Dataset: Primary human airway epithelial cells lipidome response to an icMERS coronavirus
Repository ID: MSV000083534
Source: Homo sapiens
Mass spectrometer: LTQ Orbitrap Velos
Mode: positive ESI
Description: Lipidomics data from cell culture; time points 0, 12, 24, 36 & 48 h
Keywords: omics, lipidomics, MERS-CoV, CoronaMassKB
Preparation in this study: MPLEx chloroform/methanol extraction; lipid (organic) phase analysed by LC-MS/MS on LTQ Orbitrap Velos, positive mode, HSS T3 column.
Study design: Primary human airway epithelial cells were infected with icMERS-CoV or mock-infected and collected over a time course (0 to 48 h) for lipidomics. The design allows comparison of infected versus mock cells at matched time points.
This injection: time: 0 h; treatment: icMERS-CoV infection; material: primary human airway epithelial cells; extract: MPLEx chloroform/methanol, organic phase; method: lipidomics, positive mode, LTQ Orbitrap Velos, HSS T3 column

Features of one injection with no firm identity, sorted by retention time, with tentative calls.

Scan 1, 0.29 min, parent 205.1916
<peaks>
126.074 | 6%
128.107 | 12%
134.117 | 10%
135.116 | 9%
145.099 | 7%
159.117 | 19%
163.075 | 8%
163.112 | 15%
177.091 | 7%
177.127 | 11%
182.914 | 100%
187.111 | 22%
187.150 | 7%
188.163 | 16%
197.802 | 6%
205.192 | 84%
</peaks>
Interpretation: Low-mass fragments fit 134.117 C6H16NO2+. Formula: undetermined. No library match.

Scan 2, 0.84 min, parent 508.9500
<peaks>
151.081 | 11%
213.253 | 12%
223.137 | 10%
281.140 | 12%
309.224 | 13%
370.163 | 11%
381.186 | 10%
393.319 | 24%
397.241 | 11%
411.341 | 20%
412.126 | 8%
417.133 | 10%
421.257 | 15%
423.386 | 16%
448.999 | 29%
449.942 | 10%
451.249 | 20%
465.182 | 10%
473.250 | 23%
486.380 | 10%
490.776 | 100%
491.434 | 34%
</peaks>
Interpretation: Reads as inorganic or metal-containing ion. This scan alone may not settle the call. Confidence 0.76.

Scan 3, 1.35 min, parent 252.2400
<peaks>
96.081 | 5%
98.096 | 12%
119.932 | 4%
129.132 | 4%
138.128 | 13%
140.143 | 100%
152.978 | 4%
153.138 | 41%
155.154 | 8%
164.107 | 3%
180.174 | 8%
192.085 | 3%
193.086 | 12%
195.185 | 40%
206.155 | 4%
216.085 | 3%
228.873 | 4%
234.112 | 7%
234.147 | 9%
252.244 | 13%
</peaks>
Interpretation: Likely formula C15H29N3 ([M+H]+, ion C15H30N3+). Confidence 0.74.
Annotated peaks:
96.081 C6H10N+
98.096 C6H12N+
138.128 C9H16N+
140.143 C9H18N+
153.138 C9H17N2+ (loss of C6H13N)
155.154 C9H19N2+ (loss of C6H11N)
180.174 C12H22N+ (loss of C3H8N2)
195.185 C12H23N2+ (loss of C3H7N)
252.244 C15H30N3+ precursor

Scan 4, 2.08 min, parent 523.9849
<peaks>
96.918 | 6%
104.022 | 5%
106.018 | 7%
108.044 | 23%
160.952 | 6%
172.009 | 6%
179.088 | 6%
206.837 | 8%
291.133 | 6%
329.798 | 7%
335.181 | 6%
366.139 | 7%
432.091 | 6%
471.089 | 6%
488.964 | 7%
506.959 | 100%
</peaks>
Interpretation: Precursor loses NH3 to 506.959. Low-mass fragments fit 108.044 C6H6NO+. Formula: undetermined. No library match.

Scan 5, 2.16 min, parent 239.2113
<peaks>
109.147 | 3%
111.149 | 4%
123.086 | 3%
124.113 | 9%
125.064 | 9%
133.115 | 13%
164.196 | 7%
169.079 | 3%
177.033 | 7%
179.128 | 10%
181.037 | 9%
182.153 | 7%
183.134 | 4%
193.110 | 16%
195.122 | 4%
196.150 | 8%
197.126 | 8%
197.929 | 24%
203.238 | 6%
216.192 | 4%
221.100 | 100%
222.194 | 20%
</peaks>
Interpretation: Composition C14H27N2O+; not identified further. This scan alone may not settle the call. Much of the strong signal is not assigned to this ion.

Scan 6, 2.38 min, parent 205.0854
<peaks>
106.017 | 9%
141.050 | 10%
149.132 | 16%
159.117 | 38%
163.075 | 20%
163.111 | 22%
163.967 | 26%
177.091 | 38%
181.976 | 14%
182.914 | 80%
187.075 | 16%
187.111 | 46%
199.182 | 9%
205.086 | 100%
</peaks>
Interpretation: Best ion formula, uncertain: C12H13O3+. This ion alone may not settle the call.

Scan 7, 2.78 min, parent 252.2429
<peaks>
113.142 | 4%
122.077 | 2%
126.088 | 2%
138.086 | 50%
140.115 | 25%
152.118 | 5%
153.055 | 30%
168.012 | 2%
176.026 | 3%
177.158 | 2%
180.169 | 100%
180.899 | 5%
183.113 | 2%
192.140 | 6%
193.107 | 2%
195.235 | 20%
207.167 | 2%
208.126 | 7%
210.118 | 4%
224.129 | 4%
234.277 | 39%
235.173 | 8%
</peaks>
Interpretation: Composition C15H30N3+; not identified further. This scan alone may not settle the call. Much of the strong signal is not assigned to this ion.

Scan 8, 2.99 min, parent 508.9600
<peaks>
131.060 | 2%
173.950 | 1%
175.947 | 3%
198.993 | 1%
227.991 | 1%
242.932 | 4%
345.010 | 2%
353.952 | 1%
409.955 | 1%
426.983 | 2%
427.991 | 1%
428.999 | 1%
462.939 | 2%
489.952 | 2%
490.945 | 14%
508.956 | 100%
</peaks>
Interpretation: Reads as inorganic or metal-containing ion. Confidence 0.80.

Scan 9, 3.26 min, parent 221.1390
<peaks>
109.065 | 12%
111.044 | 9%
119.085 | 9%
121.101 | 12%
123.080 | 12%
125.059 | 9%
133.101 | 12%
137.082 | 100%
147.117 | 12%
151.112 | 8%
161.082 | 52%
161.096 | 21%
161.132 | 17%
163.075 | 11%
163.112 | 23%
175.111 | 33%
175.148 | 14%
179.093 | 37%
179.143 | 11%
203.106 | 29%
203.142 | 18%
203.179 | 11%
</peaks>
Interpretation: Precursor loses C3H6 to 179.093. Low-mass fragments fit 163.112 C11H15O+, 161.132 C12H17+, 161.082 C8H9N4+, 137.082 C6H9N4+. Ranked ion formulas (unconfirmed): C11H17N4O+, score 0.15. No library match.

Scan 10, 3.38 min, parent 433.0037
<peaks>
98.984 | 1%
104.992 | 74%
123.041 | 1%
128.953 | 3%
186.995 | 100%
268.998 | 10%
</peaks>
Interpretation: Likely salt cluster ion: C10H15O10Na6+. Confidence 0.87.

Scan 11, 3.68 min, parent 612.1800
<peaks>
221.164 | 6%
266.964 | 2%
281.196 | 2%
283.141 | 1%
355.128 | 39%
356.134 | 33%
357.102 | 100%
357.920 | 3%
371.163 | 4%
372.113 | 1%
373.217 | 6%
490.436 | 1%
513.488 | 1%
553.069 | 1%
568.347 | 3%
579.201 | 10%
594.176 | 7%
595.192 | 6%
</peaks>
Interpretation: Ranked ion formulas (unconfirmed): C29H30N3O12+, score 0.13. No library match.

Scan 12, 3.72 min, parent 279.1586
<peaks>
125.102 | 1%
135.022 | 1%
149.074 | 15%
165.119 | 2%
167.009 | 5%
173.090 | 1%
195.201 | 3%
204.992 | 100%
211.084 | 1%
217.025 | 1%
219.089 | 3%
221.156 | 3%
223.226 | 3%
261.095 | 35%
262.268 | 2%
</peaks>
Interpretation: Best ion formula, uncertain: C16H23O4+. This scan alone may not settle the call. Much of the strong signal is not assigned to this ion.

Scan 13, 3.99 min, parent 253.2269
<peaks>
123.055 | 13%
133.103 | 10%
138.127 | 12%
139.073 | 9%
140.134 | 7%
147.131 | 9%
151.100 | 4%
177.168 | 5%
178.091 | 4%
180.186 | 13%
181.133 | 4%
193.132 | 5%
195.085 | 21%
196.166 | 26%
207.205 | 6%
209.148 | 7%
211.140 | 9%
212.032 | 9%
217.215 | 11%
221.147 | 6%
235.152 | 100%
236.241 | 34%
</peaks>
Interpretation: Low-mass fragments fit 138.127 C9H16N+. Formula: undetermined. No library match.

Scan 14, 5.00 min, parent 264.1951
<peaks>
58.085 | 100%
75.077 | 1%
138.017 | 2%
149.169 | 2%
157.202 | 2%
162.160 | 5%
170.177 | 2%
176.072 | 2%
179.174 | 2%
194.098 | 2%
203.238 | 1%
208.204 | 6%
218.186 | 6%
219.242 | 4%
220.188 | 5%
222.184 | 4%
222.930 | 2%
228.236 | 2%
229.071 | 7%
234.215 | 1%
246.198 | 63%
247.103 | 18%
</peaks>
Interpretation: Best ion formula, uncertain: C16H26NO2+. This scan alone may not settle the call. Much of the strong signal is not assigned to this ion.

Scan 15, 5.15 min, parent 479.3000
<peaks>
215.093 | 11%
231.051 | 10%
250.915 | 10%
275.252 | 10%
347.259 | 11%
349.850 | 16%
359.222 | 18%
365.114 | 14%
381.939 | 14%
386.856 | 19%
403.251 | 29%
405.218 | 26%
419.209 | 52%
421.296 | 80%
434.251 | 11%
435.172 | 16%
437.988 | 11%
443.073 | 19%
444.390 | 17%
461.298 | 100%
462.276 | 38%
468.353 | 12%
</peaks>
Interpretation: Precursor loses NH3 to 462.276, C5H8O4 to 347.259. Formula: undetermined. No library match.

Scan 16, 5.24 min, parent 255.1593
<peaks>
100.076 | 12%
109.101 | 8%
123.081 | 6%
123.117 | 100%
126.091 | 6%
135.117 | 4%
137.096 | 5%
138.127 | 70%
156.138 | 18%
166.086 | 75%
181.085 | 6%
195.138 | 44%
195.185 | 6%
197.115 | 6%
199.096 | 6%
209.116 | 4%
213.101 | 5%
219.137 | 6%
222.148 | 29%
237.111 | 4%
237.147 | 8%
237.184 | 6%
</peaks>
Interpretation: Best ion formula, uncertain: C14H23O4+.

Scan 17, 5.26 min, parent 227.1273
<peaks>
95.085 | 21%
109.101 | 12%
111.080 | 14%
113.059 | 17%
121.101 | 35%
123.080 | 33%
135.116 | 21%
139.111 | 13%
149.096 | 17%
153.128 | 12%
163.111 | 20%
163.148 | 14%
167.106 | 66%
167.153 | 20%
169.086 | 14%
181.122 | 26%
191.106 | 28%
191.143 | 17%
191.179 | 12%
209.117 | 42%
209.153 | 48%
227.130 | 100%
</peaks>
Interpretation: Precursor loses H2O to 209.117, 2 H2O to 191.106, CH2O2 to 181.122, C2H4O2 to 167.106. Low-mass fragments fit 169.086 C9H13O3+, 163.111 C11H15O+, 153.128 C10H17O+, 149.096 C10H13O+, 139.111 C9H15O+, 135.116 C10H15+, 123.080 C8H11O+, 121.101 C9H13+, 113.059 C6H9O2+, 111.080 C7H11O+, 109.101 C8H13+, 95.085 C7H11+. Formula: undetermined. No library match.

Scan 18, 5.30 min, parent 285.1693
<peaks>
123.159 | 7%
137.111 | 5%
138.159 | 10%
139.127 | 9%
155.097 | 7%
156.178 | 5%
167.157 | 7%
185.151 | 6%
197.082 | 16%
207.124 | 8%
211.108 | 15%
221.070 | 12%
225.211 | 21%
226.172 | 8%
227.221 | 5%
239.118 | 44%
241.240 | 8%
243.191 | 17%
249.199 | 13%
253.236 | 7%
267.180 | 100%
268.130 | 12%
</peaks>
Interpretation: Best ion formula, uncertain: C15H25O5+. This scan alone may not settle the call. Much of the strong signal is not assigned to this ion.

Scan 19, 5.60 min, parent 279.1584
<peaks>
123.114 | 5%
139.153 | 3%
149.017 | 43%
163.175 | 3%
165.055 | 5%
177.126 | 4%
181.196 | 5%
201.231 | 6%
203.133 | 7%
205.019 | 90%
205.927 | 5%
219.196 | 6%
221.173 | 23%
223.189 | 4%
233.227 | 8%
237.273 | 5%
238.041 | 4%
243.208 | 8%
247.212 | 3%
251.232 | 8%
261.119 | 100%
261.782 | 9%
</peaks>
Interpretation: Composition C16H23O4+; not identified further. This scan alone may not settle the call. Much of the strong signal is not assigned to this ion.

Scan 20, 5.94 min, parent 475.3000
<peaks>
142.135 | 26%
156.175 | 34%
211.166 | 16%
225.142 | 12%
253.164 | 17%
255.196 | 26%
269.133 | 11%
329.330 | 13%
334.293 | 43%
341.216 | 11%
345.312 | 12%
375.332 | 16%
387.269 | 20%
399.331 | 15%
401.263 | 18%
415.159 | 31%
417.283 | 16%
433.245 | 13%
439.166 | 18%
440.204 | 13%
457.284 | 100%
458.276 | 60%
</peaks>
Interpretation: Precursor loses NH3 to 458.276. Formula: undetermined. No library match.

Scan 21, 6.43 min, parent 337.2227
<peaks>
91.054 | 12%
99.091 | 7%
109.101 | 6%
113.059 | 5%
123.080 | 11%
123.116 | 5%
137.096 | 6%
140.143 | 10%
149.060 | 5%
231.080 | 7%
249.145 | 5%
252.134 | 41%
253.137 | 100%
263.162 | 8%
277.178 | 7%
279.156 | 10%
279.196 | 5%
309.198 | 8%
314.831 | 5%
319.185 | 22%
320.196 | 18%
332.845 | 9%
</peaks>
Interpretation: Low-mass fragments fit 140.143 C9H18N+, 123.116 C9H15+, 109.101 C8H13+, 99.091 C5H11N2+, 91.054 C7H7+. Formula: undetermined. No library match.

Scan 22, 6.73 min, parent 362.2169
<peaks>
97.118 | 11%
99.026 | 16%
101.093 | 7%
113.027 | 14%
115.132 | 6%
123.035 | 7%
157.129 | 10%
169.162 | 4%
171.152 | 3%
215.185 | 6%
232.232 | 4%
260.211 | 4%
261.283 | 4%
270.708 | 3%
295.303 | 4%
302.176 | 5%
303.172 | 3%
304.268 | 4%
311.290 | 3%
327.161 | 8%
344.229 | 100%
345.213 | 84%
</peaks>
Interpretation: Composition C17H32NO7+; not identified further. This scan alone may not settle the call. Much of the strong signal is not assigned to this ion.
